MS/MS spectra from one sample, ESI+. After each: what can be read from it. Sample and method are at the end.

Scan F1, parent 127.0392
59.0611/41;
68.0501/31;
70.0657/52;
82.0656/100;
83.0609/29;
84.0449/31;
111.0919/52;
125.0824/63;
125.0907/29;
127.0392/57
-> No formula scored well. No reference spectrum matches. Retention 4.6 min.

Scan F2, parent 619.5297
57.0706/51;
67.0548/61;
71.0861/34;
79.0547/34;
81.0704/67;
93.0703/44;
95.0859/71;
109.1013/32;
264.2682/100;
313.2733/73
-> Tentative composition C39H71O5+. Estimated probability 0.87. Retention 4.6 min.
Annotated peaks: m/z 57.0706 C4H9+; m/z 67.0548 C5H7+; m/z 71.0861 C5H11+; m/z 79.0547 C6H7+; m/z 81.0704 C6H9+; m/z 93.0703 C7H9+; m/z 95.0859 C7H11+; m/z 109.1013 C8H13+; m/z 313.2733 C19H37O3+

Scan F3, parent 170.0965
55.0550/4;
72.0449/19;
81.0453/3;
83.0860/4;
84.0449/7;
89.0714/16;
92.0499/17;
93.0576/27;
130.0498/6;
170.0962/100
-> Composition C12H12N+; not identified further. Retention 4.6 min.

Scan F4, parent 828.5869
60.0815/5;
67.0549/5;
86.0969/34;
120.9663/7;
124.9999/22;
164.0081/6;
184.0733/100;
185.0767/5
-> Tentative composition C47H84NNaO7P+. Another ion of the same compound would help confirm this. Estimated probability 0.73. Retention 4.7 min.
Annotated peaks: m/z 60.0815 C3H10N+; m/z 67.0549 C5H7+; m/z 86.0969 C5H12N+; m/z 164.0081 C2H8NNaO4P+

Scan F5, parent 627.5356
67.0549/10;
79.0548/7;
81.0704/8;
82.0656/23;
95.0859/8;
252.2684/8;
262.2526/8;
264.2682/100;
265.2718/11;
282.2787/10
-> Small ions: 95.0859 C7H11+, 82.0656 C5H8N+, 81.0704 C6H9+, 79.0548 C6H7+, 67.0549 C5H7+. No formula scored well. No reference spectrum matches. Retention 4.7 min.

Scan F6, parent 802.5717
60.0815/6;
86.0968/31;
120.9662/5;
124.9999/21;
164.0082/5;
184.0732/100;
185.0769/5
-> Tentative composition C45H82NNaO7P+. Another ion of the same compound would help confirm this. Estimated probability 0.75. Retention 4.7 min.
Annotated peaks: m/z 60.0815 C3H10N+; m/z 86.0968 C5H12N+; m/z 164.0082 C2H8NNaO4P+

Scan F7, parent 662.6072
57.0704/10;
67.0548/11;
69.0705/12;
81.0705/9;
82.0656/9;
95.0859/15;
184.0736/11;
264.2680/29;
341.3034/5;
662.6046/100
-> Ranked ion formulas (unconfirmed): C42H80NO4+ 0.79. Under C42H80NO4+: assigned ions: 264.2680 C18H34N+, 95.0859 C7H11+, 81.0705 C6H9+, 69.0705 C5H9+, 67.0548 C5H7+, 57.0704 C4H9+. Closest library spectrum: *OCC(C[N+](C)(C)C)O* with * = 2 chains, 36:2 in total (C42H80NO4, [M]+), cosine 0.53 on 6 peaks; too weak to name it. Retention 4.8 min.

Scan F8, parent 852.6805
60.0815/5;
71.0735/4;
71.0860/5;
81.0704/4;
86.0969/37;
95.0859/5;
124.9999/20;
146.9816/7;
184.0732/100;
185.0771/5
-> Tentatively the lipid PC O-42:4 (C50H94NO7P, [M+H]+). Estimated probability 0.68. Retention 4.8 min.
Annotated peaks: m/z 60.0815 C3H10N+; m/z 71.0860 C5H11+; m/z 81.0704 C6H9+; m/z 86.0969 C5H12N+; m/z 95.0859 C7H11+; m/z 124.9999 C2H6O4P+; m/z 184.0732 C5H15NO4P+

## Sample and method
Sample origin: Mus musculus
MS platform: Q Exactive Plus
Sample metadata: treatment: carnitine; time: 10 days of treatment; health: acute Chagas disease (T. cruzi infected); material: large intestine tissue; intestine segment position: C
Study: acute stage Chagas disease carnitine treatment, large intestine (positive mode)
